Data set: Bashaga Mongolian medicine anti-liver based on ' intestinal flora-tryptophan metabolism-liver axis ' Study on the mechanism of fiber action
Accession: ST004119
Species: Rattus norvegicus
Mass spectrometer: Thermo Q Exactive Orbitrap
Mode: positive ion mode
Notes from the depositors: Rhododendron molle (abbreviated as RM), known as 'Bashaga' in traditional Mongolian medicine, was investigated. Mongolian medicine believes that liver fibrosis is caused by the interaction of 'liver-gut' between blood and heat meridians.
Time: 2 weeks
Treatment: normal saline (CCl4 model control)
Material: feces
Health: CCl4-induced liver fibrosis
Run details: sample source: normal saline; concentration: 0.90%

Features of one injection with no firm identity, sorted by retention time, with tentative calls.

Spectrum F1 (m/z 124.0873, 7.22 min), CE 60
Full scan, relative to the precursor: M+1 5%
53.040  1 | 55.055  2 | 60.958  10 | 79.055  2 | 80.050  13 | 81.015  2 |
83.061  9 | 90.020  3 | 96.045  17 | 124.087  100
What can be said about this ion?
Best ion formula, uncertain: C6H10N3+. The call may need more than this one scan.

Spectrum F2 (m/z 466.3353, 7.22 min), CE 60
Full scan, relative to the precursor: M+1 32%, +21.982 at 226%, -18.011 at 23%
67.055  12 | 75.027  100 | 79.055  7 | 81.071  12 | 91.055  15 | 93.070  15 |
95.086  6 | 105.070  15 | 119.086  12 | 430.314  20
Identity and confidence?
Best ion formula, uncertain: C27H48NO3S+.
Peaks:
67.055 C5H7+
75.027 C3H7S+
79.055 C6H7+
81.071 C6H9+
91.055 C7H7+
93.070 C7H9+
95.086 C7H11+
105.070 C8H9+
119.086 C9H11+

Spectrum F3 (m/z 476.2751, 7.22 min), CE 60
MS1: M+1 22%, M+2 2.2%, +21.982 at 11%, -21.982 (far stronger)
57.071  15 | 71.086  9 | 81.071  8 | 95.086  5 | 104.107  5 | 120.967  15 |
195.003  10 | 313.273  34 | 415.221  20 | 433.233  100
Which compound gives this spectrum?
Tentatively the lipid LPE 16:0 (C21H44NO7P, [M+Na]+).

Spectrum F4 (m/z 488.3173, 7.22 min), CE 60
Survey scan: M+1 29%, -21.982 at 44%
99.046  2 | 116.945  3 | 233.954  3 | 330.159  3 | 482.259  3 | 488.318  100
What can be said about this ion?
Best ion formula, uncertain: C27H47NNaO3S+. Another ion of the same compound would help confirm this.

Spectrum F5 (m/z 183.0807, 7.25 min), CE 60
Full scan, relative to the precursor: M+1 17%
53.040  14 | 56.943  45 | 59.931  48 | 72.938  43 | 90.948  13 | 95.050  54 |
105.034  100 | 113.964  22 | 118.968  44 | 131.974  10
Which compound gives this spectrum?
Likely Benzophenone, O=C(c1ccccc1)c1ccccc1 (C13H10O, [M+H]+). Some main peaks are unassigned, so the spectrum may be mixed.

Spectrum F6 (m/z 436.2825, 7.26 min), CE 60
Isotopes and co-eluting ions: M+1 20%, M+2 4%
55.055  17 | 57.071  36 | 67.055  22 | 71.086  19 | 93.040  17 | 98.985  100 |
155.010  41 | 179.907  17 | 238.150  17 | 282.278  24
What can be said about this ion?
Best ion formula, uncertain: C21H43NO6P+.
Peaks:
55.055 C4H7+
57.071 C4H9+
67.055 C5H7+
71.086 C5H11+
98.985 H4O4P+
155.010 C3H8O5P+

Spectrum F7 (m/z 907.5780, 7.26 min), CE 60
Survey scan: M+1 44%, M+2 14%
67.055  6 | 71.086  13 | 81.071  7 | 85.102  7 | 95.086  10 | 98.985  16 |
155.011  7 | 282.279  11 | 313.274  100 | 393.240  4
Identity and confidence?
Best ion formula, uncertain: C42H89N2O14P2+.

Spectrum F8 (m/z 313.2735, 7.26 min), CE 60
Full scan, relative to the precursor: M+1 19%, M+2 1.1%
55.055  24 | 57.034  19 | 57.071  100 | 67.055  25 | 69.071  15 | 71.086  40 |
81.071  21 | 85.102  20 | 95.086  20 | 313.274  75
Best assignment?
Likely the lipid MG 16:0 (C19H38O4, [M+H-H2O]+).
Peaks:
55.055 C4H7+
57.034 C3H5O+
57.071 C4H9+
67.055 C5H7+
69.071 C5H9+
71.086 C5H11+
81.071 C6H9+
85.102 C6H13+
95.086 C7H11+
313.274 precursor
